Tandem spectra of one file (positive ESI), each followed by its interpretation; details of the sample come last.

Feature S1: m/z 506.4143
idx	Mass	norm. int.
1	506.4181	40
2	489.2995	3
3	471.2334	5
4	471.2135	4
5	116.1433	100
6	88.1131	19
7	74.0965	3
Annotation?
Fragments with one fitting formula: 116.1433 C7H18N+, 88.1131 C5H14N+. Retention 11.2 min.

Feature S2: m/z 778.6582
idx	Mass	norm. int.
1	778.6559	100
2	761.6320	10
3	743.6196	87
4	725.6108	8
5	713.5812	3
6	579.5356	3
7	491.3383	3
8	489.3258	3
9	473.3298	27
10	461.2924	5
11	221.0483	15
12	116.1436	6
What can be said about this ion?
Mass differences fit NH3 to 761.6320, H2O + NH3 to 743.6196. Fragments with one fitting formula: 116.1436 C7H18N+. Retention 11.9 min.

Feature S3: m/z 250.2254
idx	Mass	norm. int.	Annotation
1	250.2281	100	C15H28N3+ precursor
2	208.1809	53	C12H22N3+
3	189.9734	2
4	167.1558	2	C10H19N2+
5	166.1342	48	C9H16N3+
6	148.9428	6
7	125.1058	2
8	124.0872	29	C6H10N3+
9	123.0803	3
10	116.1445	2
11	108.0839	2
12	107.0623	2
13	88.1133	2	C5H14N+
14	84.0828	2
Identity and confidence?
Likely formula C15H27N3 ([M+H]+, ion C15H28N3+). (p = 0.73). Retention 14.1 min.

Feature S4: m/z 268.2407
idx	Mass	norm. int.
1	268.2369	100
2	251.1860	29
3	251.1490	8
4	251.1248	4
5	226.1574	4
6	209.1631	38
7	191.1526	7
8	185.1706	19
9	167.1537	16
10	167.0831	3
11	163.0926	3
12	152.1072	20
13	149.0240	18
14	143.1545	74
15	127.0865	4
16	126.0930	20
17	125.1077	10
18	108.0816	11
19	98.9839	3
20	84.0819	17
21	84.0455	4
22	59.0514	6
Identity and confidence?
Fragments with one fitting formula: 125.1077 C7H13N2+, 108.0816 C7H10N+, 84.0819 C5H10N+, 84.0455 C4H6NO+. Possible markers: 84.0819 (lysine or pipecolate immonium). Retention 14.3 min.

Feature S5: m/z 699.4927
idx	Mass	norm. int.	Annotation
1	699.4939	100	C37H73NaO8P+ precursor
2	601.5168	26	C37H70NaO4+
3	579.5339	21	C35H72NaO4+
What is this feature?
Likely formula C37H73O8P ([M+Na]+, ion C37H73NaO8P+). Likely class: Glycerophospholipids. (p = 0.80). Retention 14.4 min.

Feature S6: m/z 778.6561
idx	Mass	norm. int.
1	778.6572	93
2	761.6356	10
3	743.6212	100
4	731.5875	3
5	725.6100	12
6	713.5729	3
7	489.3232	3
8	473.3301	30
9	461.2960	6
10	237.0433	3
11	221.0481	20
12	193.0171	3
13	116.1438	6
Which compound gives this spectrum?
Mass differences fit H2O + NH3 to 743.6212. Fragments with one fitting formula: 116.1438 C7H18N+. Retention 14.8 min.

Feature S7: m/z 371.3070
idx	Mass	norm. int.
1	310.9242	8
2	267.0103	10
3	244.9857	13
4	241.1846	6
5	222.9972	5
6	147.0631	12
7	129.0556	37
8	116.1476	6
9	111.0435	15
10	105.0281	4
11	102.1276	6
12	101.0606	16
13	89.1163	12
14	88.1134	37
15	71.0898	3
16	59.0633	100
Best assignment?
Fragments with one fitting formula: 129.0556 C6H9O3+, 102.1276 C6H16N+, 101.0606 C5H9O2+, 88.1134 C5H14N+. Retention 14.9 min.

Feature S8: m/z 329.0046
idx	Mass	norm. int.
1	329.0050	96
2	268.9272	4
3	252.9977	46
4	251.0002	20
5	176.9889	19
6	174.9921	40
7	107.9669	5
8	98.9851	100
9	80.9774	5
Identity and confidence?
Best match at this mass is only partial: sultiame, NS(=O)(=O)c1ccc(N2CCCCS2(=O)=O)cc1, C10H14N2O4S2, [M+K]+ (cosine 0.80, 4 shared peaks). Retention 15.7 min.

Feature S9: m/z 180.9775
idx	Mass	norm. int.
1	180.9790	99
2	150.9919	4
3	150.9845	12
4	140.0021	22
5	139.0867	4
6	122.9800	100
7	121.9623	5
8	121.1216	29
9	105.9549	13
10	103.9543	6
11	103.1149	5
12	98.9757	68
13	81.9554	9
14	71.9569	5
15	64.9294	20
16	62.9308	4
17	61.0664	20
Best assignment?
Likely inorganic or metal-containing ion. (p = 0.80). Retention 17.8 min.

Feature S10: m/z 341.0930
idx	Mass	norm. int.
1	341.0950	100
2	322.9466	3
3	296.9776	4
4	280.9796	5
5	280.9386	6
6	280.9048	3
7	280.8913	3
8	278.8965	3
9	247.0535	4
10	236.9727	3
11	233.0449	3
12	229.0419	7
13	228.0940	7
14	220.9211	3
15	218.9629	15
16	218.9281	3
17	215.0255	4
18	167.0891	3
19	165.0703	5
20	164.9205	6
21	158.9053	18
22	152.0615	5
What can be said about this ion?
Best ion formula, uncertain: C19H18O4P+. Retention 17.9 min.

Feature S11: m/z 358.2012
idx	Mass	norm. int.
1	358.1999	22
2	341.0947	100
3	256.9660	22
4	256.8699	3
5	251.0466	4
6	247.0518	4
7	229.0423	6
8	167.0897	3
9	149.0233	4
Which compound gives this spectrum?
Best ion formula, uncertain: C21H28NO4+. The call may need more than this one scan. Some main peaks are unassigned, so the spectrum may be mixed. Retention 17.9 min.

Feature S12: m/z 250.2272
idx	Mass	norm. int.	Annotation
1	250.2273	100	C15H28N3+ precursor
2	232.1342	2
3	208.1813	60	C12H22N3+
4	208.1069	3
5	191.1520	2
6	167.1536	4	C10H19N2+
7	166.1342	46	C9H16N3+
8	166.0945	4
9	149.0715	2
10	124.0871	31	C6H10N3+
11	123.0800	6
12	108.0784	2
13	100.1159	2
14	84.0817	3	C5H10N+
Which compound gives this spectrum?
Likely formula C15H27N3 ([M+H]+, ion C15H28N3+). (p = 0.85). Retention 18.1 min.

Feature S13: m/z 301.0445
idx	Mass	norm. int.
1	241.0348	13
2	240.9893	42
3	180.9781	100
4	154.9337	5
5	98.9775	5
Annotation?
Likely inorganic or metal-containing ion. (p = 0.80). Retention 18.4 min.

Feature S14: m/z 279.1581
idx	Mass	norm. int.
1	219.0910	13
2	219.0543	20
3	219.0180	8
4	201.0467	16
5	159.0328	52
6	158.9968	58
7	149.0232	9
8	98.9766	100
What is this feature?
Likely calcium adduct ion: CaC10H27N2O4+. (p = 0.73). Retention 18.5 min.

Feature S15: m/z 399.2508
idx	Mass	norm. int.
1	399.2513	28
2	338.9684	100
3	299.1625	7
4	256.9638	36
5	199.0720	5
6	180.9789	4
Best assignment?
Best ion formula, uncertain: C18H40O7P+. Some main peaks are unassigned, so the spectrum may be mixed. Retention 18.8 min.

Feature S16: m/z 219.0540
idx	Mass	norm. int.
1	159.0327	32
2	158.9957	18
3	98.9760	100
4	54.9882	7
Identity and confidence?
Likely metal adduct ion. (p = 0.60). Retention 19.2 min.

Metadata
Material: lipid standards
Run type: standard
Method: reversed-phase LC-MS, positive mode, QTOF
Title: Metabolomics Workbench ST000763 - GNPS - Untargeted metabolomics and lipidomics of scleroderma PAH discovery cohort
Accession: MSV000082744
